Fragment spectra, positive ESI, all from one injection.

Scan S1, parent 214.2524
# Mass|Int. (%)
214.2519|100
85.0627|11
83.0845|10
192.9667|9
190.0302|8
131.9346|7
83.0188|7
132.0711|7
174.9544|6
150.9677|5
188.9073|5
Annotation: Best ion formula, uncertain: C14H32N+. Observed at 367 s.

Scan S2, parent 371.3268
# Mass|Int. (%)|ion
268.2616|100|C17H34NO+
371.3236|27|precursor
269.2673|20|
270.2724|10|
268.2202|9|
259.9721|8|
286.9789|8|
303.1479|8|
235.1301|7|
283.1257|7|
336.3449|6|
369.2932|6|
82.9453|6|
259.0281|6|
149.1304|5|
222.0031|5|
222.9197|5|
248.1442|4|
266.9909|4|
295.1404|4|
301.0289|4|
351.9448|4|
Annotation: The ion is C21H43N2O3+. This scan alone may not settle the call. Observed at 394 s.

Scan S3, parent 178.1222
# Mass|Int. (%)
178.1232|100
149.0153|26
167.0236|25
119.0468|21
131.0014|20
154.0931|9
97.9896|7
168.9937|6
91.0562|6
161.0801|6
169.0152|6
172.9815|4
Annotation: The ion is C11H16NO+. This scan alone may not settle the call. Observed at 429 s.

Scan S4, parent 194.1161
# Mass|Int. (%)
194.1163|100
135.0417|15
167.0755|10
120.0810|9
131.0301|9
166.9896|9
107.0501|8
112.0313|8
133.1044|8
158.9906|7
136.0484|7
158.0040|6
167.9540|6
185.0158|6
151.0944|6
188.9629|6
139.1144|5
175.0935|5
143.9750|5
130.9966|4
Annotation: The ion is C11H16NO2+. This scan alone may not settle the call. Observed at 429 s.

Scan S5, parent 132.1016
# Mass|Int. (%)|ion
132.1020|100|precursor
86.0976|64|C5H12N+
113.9650|11|
116.9828|10|
121.0335|8|
121.9695|6|
113.0287|6|
109.0286|4|
Annotation: Tentatively Leucine, CC(C)CC(N)C(=O)O or a related isomer (C6H13NO2, [M+H]+). Class: Carboxylic acids and derivatives. This scan alone may not settle the call. Observed at 397 s.
Structure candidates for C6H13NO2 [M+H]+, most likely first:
  Leucine, CC(C)CC(N)C(=O)O: 0.57
  Isoleucine, CCC(C)C(N)C(=O)O: 0.06
  other: 0.37

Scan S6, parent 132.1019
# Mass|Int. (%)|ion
132.1019|100|precursor
86.0966|68|C5H12N+
112.0292|20|
121.0349|13|
113.9664|11|
109.0298|8|
93.0248|6|
90.0163|5|
90.9441|4|
Annotation: Ion C6H14NO2+, likely [M+H]+ of C6H13NO2; structure open. Class: Carboxylic acids and derivatives. This scan alone may not settle the call. Observed at 365 s.
Structure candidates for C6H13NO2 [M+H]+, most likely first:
  Leucine, CC(C)CC(N)C(=O)O: 0.23
  Isoleucine, CCC(C)C(N)C(=O)O: 0.03
  other: 0.74

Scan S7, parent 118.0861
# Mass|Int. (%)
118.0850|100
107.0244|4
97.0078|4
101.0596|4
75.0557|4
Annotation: Best ion formula, uncertain: C5H12NO2+. Observed at 427 s.

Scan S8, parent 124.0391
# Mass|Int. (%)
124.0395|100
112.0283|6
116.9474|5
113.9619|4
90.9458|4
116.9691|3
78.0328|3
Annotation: The ion is C6H6NO2+. This scan alone may not settle the call. Observed at 449 s.

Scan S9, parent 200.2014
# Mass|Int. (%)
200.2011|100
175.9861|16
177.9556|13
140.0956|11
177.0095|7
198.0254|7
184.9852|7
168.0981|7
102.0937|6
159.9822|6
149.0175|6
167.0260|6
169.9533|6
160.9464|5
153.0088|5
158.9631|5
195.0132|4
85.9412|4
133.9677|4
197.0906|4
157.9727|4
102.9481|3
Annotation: Best ion formula, uncertain: C12H26NO+. This scan alone may not settle the call. Observed at 424 s.

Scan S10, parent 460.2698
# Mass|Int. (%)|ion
119.0843|100|C9H11+
415.2155|66|C21H35O6S+
135.0805|46|C9H11O+
460.2751|38|precursor
416.2129|19|C20H34NO6S+
281.1374|19|C15H21O5+
120.0862|18|
157.0993|13|C12H13+
339.9620|12|
336.1588|10|
133.0629|9|
364.2866|9|
121.0893|9|
134.9721|8|
357.2230|8|C19H33O6+
332.9461|8|
457.2126|8|
136.0811|7|
403.6635|7|
135.0456|6|
174.0161|6|
309.1341|6|C13H25O6S+
Annotation: Best ion formula, uncertain: C23H42NO6S+. This scan alone may not settle the call. Observed at 391 s.

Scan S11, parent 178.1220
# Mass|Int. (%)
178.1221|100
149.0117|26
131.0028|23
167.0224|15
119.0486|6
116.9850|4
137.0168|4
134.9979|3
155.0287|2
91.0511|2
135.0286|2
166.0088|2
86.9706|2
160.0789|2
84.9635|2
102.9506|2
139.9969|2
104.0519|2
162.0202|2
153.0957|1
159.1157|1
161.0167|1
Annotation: The ion is C11H16NO+. This scan alone may not settle the call. Observed at 397 s.

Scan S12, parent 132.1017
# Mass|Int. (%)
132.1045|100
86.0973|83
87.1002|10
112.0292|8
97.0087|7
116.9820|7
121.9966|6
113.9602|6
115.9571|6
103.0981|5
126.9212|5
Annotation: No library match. Candidate ion formulas, none certain: C6H14NO2+ (score 0.25, explains 34%). Losses from the precursor: CH2O2 to 86.0973. Observed at 433 s.

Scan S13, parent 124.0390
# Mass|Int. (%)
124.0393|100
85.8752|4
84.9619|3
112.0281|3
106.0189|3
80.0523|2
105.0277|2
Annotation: Best ion formula, uncertain: C6H6NO2+. Observed at 366 s.

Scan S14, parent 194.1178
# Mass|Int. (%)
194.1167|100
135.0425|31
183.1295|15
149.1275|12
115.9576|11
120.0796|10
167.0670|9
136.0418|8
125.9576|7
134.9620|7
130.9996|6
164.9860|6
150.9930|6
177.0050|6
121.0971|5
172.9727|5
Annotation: Best ion formula, uncertain: C11H16NO2+. This scan alone may not settle the call. Observed at 395 s.

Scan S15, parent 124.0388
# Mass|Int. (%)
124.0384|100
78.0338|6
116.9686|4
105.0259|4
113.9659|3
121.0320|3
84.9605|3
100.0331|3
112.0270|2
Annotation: Ion C6H6NO2+, likely [M+H]+ of C6H5NO2; structure open. Observed at 398 s.

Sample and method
MS platform: maXis
Method: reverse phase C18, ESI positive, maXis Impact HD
Run type: blank
Dataset: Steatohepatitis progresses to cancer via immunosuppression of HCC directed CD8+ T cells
